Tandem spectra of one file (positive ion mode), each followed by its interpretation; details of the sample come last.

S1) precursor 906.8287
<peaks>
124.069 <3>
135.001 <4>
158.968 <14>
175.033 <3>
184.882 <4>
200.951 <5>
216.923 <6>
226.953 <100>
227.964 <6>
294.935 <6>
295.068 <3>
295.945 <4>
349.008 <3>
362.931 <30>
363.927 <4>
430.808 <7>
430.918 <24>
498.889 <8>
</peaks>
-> Reads as salt cluster ion (C13H13O26Na14+). This scan alone may not settle the call. Elutes at 596 s.

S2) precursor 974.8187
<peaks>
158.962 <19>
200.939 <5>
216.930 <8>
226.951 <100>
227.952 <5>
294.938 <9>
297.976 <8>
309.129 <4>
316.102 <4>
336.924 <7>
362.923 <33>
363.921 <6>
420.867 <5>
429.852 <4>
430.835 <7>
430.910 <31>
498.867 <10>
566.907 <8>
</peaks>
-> Best ion formula, uncertain: C63H108NO6+. This scan alone may not settle the call. Much of the strong signal is not assigned to this ion. Elutes at 596 s.

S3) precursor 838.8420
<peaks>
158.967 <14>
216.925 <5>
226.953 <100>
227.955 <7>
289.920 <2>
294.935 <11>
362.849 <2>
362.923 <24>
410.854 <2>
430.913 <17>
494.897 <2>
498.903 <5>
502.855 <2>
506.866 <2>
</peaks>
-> Reads as salt cluster ion (C12H8O20F6Na11+). Elutes at 600 s.

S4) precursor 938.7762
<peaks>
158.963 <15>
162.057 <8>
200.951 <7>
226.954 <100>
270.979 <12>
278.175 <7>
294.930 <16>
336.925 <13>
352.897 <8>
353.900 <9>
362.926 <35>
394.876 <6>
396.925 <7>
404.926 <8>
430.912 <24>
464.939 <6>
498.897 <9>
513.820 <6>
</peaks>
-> Best ion formula, uncertain: C57H105NNaO7+. This ion alone may not settle the call. Much of the strong signal is not assigned to this ion. Elutes at 601 s.

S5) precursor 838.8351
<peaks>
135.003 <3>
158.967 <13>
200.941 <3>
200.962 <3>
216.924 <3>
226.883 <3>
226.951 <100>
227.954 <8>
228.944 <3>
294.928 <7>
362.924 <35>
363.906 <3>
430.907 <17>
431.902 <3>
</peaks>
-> Reads as salt cluster ion (C12H8O20F6Na11+). Elutes at 605 s.

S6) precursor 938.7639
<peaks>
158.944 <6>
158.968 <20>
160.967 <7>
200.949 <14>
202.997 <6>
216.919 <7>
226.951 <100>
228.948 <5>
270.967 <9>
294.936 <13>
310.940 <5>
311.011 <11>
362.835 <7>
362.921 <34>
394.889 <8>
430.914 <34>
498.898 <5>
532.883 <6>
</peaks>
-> Reads as salt cluster ion (C10H17O27P2Na10K2+). This scan alone may not settle the call. Elutes at 606 s.

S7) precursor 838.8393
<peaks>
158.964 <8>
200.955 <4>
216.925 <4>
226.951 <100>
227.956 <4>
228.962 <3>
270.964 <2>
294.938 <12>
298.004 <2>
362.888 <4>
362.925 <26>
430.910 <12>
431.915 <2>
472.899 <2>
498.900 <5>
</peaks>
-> Reads as salt cluster ion (C12H8O20F6Na11+). Elutes at 609 s.

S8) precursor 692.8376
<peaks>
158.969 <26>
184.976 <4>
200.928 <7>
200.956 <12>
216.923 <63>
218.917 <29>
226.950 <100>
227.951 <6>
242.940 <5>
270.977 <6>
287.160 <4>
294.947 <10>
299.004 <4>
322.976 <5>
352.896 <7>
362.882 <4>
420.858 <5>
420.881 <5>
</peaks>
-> Reads as inorganic or metal-containing ion. Elutes at 611 s.

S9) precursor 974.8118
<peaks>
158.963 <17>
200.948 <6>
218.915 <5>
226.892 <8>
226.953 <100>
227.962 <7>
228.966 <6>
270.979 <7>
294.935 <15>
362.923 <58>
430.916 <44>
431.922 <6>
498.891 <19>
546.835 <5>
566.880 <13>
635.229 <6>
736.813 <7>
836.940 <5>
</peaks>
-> Reads as salt cluster ion (C14H14O28Na15+). Elutes at 611 s.

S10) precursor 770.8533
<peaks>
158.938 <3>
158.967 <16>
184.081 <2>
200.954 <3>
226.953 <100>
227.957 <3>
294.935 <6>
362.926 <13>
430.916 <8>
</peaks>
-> Reads as salt cluster ion (C11H7O18F6Na10+). This scan alone may not settle the call. Elutes at 614 s.

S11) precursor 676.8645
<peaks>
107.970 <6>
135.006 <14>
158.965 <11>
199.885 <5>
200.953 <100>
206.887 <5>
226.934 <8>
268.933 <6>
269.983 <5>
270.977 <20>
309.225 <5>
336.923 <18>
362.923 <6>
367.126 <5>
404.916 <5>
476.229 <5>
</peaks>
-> Reads as inorganic or metal-containing ion. Elutes at 616 s.

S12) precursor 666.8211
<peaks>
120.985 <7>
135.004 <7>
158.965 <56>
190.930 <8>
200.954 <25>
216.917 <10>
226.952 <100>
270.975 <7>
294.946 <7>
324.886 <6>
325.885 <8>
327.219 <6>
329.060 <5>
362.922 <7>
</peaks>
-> Reads as inorganic or metal-containing ion. Elutes at 616 s.

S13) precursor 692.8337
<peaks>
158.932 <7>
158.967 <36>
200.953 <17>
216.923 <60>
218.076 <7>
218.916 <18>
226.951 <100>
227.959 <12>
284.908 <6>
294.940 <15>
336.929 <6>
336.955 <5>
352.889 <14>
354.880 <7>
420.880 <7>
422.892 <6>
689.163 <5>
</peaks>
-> Reads as inorganic or metal-containing ion. Elutes at 619 s.

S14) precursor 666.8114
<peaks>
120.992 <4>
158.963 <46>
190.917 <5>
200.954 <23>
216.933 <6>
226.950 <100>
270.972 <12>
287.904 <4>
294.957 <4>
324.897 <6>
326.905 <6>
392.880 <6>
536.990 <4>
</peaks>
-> Reads as inorganic or metal-containing ion. Elutes at 619 s.

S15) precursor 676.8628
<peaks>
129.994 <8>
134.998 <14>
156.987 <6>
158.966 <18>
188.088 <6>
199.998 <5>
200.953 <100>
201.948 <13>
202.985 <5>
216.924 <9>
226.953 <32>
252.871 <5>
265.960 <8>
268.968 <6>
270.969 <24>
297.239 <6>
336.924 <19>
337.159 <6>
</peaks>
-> Reads as inorganic or metal-containing ion. Elutes at 619 s.

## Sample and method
Source given for the study: animalia
MS platform: maXis
Preparation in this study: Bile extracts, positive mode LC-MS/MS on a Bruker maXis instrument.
Material: bile
Method: positive mode LC-MS/MS, maXis
Title: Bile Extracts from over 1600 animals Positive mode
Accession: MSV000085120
